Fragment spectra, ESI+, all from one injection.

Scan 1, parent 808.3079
mz 127.0391 abund 100 C6H7O3+
mz 97.0285 abund 99 C5H5O2+
mz 111.0441 abund 61 C6H7O2+
mz 155.0340 abund 58 C7H7O4+
mz 201.0758 abund 49 C9H13O5+
mz 219.0865 abund 48 C9H15O6+
mz 333.1180 abund 48 C14H21O9+
mz 173.0811 abund 34 C8H13O4+
mz 141.0548 abund 32 C7H9O3+
mz 169.0498 abund 28 C8H9O4+
Annotation: Tentative composition C31H54NO23+. Confidence 0.54. It comes off at 2.6 min.

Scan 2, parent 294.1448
mz 120.0808 abund 100 C8H10N+ loss of C6H10N2O4
mz 177.1023 abund 93 C10H13N2O+ loss of C4H7NO3
mz 205.0973 abund 10 C11H13N2O2+ loss of C3H7NO2
mz 259.0993 abund 3
mz 90.0550 abund 2
mz 237.1236 abund 2
mz 165.0368 abund 2
mz 119.0857 abund 1
mz 159.1168 abund 1
mz 276.1244 abund 1
Annotation: [M+H]+ of C14H19N3O4; a weak lead is Gly-Phe-Ala, CC(NC(=O)C(Cc1ccccc1)NC(=O)CN)C(=O)O or something close to it. Class: Carboxylic acids and derivatives. Confidence 0.50. It comes off at 3.2 min.
Structure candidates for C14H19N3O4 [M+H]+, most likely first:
  Gly-Phe-Ala, CC(NC(=O)C(Cc1ccccc1)NC(=O)CN)C(=O)O: 50%
  something else: 50%

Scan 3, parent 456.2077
mz 109.0285 abund 100 C6H5O2+
mz 127.0391 abund 97 C6H7O3+
mz 169.0498 abund 22 C8H9O4+
mz 257.1013 abund 18
mz 317.1238 abund 14
mz 229.0705 abund 12 C10H13O6+
mz 421.1570 abund 11
mz 81.0337 abund 9 C5H5O+
mz 403.1412 abund 9
mz 97.0285 abund 8 C5H5O2+
Annotation: [M+NH4]+ of C18H30O12; a weak lead is CCC(=O)OC1C(OCC(O)C(O)CO)OC(COC(C)=O)C(O)C1OC(=O)CC or something close to it. Class: Saccharolipids. Confidence 0.50. It comes off at 3.8 min.

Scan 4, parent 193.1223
mz 89.0234 abund 100
mz 193.1223 abund 97 C12H17O2+ precursor
mz 135.0804 abund 79 C9H11O+ loss of C3H6O
mz 133.1012 abund 56 C10H13+ loss of C2H4O2
mz 175.1117 abund 44 C12H15O+ loss of H2O
mz 151.1118 abund 40 C10H15O+ loss of C2H2O
mz 147.0805 abund 37 C10H11O+ loss of C2H6O
mz 105.0699 abund 31 C8H9+ loss of C4H8O2
mz 93.0699 abund 30 C7H9+ loss of C5H8O2
mz 147.1169 abund 24 C11H15+ loss of CH2O2
Annotation: The ion is C12H17O2+. Confidence 1.00. It comes off at 4.5 min.

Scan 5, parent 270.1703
mz 235.0967 abund 100
mz 82.0653 abund 92 C5H8N+ loss of C9H16O4
mz 253.1072 abund 71
mz 100.0757 abund 53 C5H10NO+ loss of C9H14O3
mz 193.0860 abund 39 C11H13O3+ loss of C3H11NO
mz 123.0441 abund 36 C7H7O2+ loss of C7H17NO2
mz 207.1017 abund 25 C12H15O3+ loss of C2H9NO
mz 189.0912 abund 22 C12H13O2+ loss of C2H11NO2
mz 83.0493 abund 20 C5H7O+ loss of C9H17NO3
mz 217.0863 abund 14
Annotation: The ion is C14H24NO4+. Confidence 0.98. It comes off at 5.5 min.

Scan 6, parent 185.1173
mz 97.1013 abund 100 C7H13+ loss of C3H4O3
mz 125.0962 abund 56 C8H13O+ loss of C2H4O2
mz 107.0856 abund 48 C8H11+ loss of C2H6O3
mz 83.0857 abund 37 C6H11+ loss of C4H6O3
mz 79.0544 abund 26 C6H7+ loss of C4H10O3
mz 81.0701 abund 17 C6H9+ loss of C4H8O3
mz 93.0700 abund 16 C7H9+ loss of C3H8O3
mz 121.1012 abund 13
mz 167.1068 abund 13 C10H15O2+ loss of H2O
mz 135.0805 abund 10 C9H11O+ loss of CH6O2
Annotation: Tentatively COC(=O)CCCCCCCC(=O)O (C10H18O4, [M+H-H2O]+). Confidence 0.59. It comes off at 5.7 min.
Structure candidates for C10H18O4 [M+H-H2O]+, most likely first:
  COC(=O)CCCCCCCC(=O)O: 59%
  Sebacic acid, O=C(O)CCCCCCCCC(=O)O: 6%
  something else: 35%

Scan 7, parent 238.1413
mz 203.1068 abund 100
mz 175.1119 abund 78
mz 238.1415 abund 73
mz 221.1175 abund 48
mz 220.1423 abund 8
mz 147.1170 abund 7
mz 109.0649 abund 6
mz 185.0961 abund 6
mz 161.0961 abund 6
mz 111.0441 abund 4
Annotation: The ion is C11H21NNaO3+. This ion alone may not settle the call. It comes off at 6.6 min.

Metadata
Source given for the study: environmental samples
Instrument: Q Exactive
Study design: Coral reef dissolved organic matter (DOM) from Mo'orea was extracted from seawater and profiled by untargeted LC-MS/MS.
Material: seawater DOM (PPL extract)
Method: Q Exactive LC-MS/MS, PPL extract
Setting: coral reef, Mo'orea
Project: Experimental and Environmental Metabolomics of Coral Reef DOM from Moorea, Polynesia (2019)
